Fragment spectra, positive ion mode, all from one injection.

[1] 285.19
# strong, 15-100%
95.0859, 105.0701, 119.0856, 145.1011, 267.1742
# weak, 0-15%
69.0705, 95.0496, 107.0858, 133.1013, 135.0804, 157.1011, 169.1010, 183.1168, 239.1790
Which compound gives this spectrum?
By mass alone: 107.0858 C8H11+, 95.0859 C7H11+, 95.0496 C6H7O+, 69.0705 C5H9+. tR 336 s.

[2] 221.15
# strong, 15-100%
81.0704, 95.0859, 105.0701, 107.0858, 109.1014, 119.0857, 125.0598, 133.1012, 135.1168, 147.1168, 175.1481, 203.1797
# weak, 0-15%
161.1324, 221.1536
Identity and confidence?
By mass alone: 109.1014 C8H13+, 95.0859 C7H11+, 81.0704 C6H9+. tR 332 s.

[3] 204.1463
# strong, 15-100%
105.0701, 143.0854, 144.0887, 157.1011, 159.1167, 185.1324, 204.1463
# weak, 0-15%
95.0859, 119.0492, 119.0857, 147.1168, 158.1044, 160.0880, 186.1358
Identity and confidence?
Best ion formula, uncertain: C14H19O+. The selected precursor is its M+1 isotope peak. (p = 0.90). tR 323 s.

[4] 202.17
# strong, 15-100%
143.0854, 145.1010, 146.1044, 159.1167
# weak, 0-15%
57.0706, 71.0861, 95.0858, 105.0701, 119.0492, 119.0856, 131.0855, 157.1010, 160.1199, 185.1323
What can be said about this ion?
No annotation. tR 323 s.

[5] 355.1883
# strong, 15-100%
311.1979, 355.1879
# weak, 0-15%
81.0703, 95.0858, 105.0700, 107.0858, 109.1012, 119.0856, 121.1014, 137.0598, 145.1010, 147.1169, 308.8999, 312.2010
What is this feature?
By mass alone: 119.0856 C9H11+, 109.1012 C8H13+, 107.0858 C8H11+, 105.0700 C8H9+, 95.0858 C7H11+, 81.0703 C6H9+. tR 328 s.

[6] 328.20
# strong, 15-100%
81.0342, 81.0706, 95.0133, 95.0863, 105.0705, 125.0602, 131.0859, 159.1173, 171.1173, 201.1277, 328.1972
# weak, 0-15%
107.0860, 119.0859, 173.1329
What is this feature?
By mass alone: 173.1329 C13H17+, 171.1173 C13H15+, 125.0602 C7H9O2+, 119.0859 C9H11+, 107.0860 C8H11+, 95.0133 C5H3O2+. tR 320 s.

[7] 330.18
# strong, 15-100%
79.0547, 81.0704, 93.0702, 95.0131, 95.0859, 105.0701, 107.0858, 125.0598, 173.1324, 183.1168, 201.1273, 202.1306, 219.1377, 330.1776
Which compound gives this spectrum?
By mass alone: 173.1324 C13H17+, 125.0598 C7H9O2+, 107.0858 C8H11+, 105.0701 C8H9+, 95.0859 C7H11+, 95.0131 C5H3O2+, 93.0702 C7H9+, 81.0704 C6H9+, 79.0547 C6H7+. tR 322 s.

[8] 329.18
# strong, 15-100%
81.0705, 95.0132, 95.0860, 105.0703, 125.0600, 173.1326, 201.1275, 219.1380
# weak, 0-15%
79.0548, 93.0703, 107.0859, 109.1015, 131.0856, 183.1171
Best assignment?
By mass alone: 173.1326 C13H17+, 125.0600 C7H9O2+, 109.1015 C8H13+, 107.0859 C8H11+, 105.0703 C8H9+, 95.0860 C7H11+, 95.0132 C5H3O2+, 93.0703 C7H9+, 81.0705 C6H9+, 79.0548 C6H7+. tR 321 s.

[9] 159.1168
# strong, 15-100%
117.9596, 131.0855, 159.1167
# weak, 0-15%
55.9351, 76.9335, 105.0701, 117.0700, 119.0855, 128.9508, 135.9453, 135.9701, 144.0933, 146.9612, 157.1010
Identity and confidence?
By mass alone: 157.1010 C12H13+, 119.0855 C9H11+, 117.0700 C9H9+, 105.0701 C8H9+. tR 323 s.

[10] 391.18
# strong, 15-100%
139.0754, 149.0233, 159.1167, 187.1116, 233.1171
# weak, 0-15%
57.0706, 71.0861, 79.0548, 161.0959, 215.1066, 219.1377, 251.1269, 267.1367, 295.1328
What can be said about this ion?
By mass alone: 79.0548 C6H7+, 71.0861 C5H11+. tR 342 s.

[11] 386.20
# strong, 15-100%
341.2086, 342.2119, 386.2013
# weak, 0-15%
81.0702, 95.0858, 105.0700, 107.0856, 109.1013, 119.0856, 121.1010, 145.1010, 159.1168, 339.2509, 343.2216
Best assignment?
By mass alone: 119.0856 C9H11+, 109.1013 C8H13+, 107.0856 C8H11+, 105.0700 C8H9+, 95.0858 C7H11+, 81.0702 C6H9+. tR 332 s.

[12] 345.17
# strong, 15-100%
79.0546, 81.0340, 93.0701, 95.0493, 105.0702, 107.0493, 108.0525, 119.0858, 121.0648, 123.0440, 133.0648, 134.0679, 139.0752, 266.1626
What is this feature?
By mass alone: 123.0440 C7H7O2+, 121.0648 C8H9O+, 119.0858 C9H11+, 107.0493 C7H7O+, 105.0702 C8H9+, 95.0493 C6H7O+, 93.0701 C7H9+, 81.0340 C5H5O+, 79.0546 C6H7+. tR 341 s.

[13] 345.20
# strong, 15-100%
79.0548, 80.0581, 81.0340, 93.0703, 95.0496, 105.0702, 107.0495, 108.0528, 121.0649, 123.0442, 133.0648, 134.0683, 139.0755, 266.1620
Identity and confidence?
By mass alone: 139.0755 C8H11O2+, 123.0442 C7H7O2+, 121.0649 C8H9O+, 107.0495 C7H7O+, 105.0702 C8H9+, 95.0496 C6H7O+, 93.0703 C7H9+, 81.0340 C5H5O+, 79.0548 C6H7+. tR 342 s.

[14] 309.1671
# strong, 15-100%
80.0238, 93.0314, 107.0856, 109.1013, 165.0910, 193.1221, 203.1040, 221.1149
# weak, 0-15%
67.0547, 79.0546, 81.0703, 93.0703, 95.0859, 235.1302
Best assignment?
By mass alone: 109.1013 C8H13+, 107.0856 C8H11+, 95.0859 C7H11+, 93.0703 C7H9+, 81.0703 C6H9+, 79.0546 C6H7+, 67.0547 C5H7+. tR 333 s.

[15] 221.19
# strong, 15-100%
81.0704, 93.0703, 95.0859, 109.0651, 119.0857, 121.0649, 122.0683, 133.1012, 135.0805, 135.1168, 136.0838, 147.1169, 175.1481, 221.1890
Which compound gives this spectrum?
By mass alone: 135.0805 C9H11O+, 121.0649 C8H9O+, 119.0857 C9H11+, 109.0651 C7H9O+, 95.0859 C7H11+, 93.0703 C7H9+, 81.0704 C6H9+. tR 328 s.

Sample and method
Species: Euphorbiaceae
MS platform: Q-Exactive Plus
Preparation in this study: Crude EtOAc extracts of plant material; Q-Exactive Plus, data-dependent MS2, positive ionisation mode.
Run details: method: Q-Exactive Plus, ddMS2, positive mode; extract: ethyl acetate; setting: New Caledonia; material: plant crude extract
Title: New Caledonian Euphorbiaceae part1
MassIVE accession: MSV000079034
